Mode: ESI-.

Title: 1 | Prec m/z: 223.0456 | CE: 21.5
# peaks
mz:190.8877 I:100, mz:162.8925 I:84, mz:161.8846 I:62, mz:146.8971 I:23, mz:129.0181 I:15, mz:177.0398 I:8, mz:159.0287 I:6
Likely inorganic or metal-containing ion. The spectrum may be mixed. RT 19.3 min.

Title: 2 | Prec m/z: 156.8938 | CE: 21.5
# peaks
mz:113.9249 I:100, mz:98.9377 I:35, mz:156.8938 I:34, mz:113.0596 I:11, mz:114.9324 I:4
Likely inorganic or metal-containing ion. The spectrum may be mixed. RT 2.4 min.

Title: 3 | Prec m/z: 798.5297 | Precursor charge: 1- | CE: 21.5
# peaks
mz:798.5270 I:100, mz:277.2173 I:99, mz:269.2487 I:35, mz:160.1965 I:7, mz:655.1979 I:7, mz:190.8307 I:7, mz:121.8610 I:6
Fragment formulas: 277.2173 C18H29O2-, 269.2487 C17H33O2-. C43H77NO10P-; most likely C43H78NO10P as [M-H]-. No structure assigned. Class: Glycerophospholipids. RT 13.4 min.

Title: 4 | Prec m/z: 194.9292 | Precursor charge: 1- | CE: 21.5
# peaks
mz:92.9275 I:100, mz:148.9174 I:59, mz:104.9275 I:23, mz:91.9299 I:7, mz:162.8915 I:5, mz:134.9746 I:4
Likely inorganic or metal-containing ion. The spectrum may be mixed. RT 4.4 min.

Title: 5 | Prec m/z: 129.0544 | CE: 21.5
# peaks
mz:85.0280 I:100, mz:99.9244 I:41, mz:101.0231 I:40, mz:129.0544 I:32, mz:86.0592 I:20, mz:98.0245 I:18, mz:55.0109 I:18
Neutral losses: C2H4 to 101.0231. Formula: undetermined. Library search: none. The spectrum may be mixed. RT 11.4 min.

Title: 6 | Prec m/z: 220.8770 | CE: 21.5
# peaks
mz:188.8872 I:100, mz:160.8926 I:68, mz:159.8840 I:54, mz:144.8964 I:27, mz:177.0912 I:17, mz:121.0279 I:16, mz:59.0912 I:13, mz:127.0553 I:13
Likely inorganic or metal-containing ion. The spectrum may be mixed. RT 3.9 min.

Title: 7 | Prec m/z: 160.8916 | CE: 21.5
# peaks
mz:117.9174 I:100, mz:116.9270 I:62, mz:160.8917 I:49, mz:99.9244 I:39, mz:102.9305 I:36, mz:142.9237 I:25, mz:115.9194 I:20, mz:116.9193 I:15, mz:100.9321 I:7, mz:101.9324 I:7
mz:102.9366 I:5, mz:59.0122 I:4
Likely inorganic or metal-containing ion. The spectrum may be mixed. RT 1.5 min.

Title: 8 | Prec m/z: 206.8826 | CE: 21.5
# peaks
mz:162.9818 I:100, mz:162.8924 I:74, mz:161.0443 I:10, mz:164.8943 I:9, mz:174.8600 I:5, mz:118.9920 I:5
Likely inorganic or metal-containing ion. The spectrum may be mixed. RT 6.0 min.

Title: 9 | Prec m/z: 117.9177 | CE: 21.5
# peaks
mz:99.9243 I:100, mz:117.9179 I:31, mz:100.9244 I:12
Likely inorganic or metal-containing ion. This scan alone may not settle the call. The spectrum may be mixed. RT 23.2 min.

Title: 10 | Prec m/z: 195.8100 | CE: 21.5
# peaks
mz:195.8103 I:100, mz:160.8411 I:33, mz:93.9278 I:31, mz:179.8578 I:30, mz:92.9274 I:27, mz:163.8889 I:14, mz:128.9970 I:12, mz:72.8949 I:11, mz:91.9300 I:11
Likely inorganic or metal-containing ion. RT 7.2 min.

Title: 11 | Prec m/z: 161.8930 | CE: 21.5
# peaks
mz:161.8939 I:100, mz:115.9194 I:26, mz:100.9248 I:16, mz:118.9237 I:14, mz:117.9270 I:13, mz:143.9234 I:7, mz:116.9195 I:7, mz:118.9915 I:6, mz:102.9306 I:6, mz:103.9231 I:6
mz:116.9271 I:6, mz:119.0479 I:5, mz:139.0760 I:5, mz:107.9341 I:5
Likely inorganic or metal-containing ion. RT 6.1 min.

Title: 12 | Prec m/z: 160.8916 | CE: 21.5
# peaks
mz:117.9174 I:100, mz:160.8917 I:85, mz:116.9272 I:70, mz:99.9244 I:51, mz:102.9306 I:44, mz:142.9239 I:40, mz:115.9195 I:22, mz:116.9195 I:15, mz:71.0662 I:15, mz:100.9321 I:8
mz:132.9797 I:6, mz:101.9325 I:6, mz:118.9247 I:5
Likely inorganic or metal-containing ion. The spectrum may be mixed. RT 2.8 min.

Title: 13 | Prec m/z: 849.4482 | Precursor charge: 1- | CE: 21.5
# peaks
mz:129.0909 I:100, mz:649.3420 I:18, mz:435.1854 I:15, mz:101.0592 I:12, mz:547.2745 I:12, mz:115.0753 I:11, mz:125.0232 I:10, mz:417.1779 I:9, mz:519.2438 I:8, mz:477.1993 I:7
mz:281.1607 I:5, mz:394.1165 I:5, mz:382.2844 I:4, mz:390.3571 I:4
Peaks explained: 649.3420 C31H53O14-, 547.2745 C26H43O12-. Ion formula probably C41H69O18-. RT 4.4 min.

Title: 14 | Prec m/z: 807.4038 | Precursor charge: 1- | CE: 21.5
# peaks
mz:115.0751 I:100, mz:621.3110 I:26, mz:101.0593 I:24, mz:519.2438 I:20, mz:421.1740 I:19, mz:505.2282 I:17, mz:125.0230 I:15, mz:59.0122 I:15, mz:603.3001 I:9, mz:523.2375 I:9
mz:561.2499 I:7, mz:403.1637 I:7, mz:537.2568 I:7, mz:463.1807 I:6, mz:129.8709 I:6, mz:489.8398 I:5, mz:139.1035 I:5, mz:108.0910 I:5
Assigned ions: 621.3110 C29H49O14-, 519.2438 C24H39O12-, 505.2282 C23H37O12-. C38H63O18-; most likely C37H62O16 as [M+HCOO]-. No structure assigned. RT 2.5 min.

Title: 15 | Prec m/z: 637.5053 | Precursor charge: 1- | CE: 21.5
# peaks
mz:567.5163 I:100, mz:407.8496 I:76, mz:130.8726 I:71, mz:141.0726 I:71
Likely inorganic or metal-containing ion. RT 18.2 min.

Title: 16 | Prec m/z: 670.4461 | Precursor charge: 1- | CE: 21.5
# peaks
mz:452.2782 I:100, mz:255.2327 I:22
Ion formula probably C36H65NO8P-. RT 7.3 min.

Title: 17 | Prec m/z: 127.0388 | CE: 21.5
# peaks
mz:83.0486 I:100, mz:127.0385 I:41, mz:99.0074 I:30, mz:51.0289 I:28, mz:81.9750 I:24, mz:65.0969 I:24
Neutral losses: C2H4 to 99.0074, CO2 to 83.0486. Formula: undetermined. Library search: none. RT 22.5 min.

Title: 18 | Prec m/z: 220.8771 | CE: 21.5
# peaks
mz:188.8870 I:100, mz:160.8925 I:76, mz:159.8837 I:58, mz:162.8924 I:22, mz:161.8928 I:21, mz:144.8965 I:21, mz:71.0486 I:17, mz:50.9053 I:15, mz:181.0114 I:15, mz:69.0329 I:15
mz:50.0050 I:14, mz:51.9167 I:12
Likely inorganic or metal-containing ion. The spectrum may be mixed. RT 3.4 min.

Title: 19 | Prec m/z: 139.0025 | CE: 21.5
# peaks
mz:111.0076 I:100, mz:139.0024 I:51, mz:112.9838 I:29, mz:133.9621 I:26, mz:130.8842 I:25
Likely inorganic or metal-containing ion. RT 3.3 min.

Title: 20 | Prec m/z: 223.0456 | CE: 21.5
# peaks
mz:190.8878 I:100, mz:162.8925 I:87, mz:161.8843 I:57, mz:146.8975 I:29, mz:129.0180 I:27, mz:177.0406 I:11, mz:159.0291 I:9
Likely inorganic or metal-containing ion. The spectrum may be mixed. RT 13.0 min.

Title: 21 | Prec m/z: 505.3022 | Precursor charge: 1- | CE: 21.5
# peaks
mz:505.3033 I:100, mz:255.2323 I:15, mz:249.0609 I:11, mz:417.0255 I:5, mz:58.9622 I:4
Fragments: 255.2323 C16H31O2-, 249.0609 C9H13O8-. Ion formula probably C25H45O10-. RT 2.7 min.

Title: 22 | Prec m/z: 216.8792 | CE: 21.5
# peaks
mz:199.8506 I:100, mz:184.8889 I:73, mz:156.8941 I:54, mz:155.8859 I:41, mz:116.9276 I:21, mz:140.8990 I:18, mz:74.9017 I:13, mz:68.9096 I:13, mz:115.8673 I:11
Likely inorganic or metal-containing ion. The spectrum may be mixed. RT 4.2 min.

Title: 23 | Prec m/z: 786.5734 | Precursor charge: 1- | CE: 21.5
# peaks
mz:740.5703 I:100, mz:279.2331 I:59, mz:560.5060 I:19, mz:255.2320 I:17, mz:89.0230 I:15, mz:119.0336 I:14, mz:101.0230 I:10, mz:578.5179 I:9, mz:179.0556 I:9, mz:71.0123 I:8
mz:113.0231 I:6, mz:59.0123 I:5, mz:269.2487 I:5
Peaks explained: 560.5060 C36H66NO3-, 279.2331 C18H31O2-. Ion formula C43H80NO11-; adduct and structure open. RT 14.3 min.

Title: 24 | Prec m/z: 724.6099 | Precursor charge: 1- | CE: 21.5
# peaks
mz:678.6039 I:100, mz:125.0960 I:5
Neutral losses: CH2O2 to 678.6039. Ion formula probably C43H82NO7-. RT 19.5 min.

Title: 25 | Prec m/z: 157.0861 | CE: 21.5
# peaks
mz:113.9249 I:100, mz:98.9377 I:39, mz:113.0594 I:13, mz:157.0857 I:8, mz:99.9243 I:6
Likely inorganic or metal-containing ion. The spectrum may be mixed. RT 2.8 min.

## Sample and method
Sample origin: Solanum lycopersicum
Acquired on: Thermo Q Exactive Plus Orbitrap
Study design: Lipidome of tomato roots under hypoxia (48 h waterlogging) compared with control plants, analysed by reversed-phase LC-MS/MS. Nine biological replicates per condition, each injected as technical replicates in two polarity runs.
Method: C30 reversed phase, negative mode
Strain: Moneymaker
Extract: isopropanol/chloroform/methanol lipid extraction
Material: roots
Treatment: control (no waterlogging)
Project: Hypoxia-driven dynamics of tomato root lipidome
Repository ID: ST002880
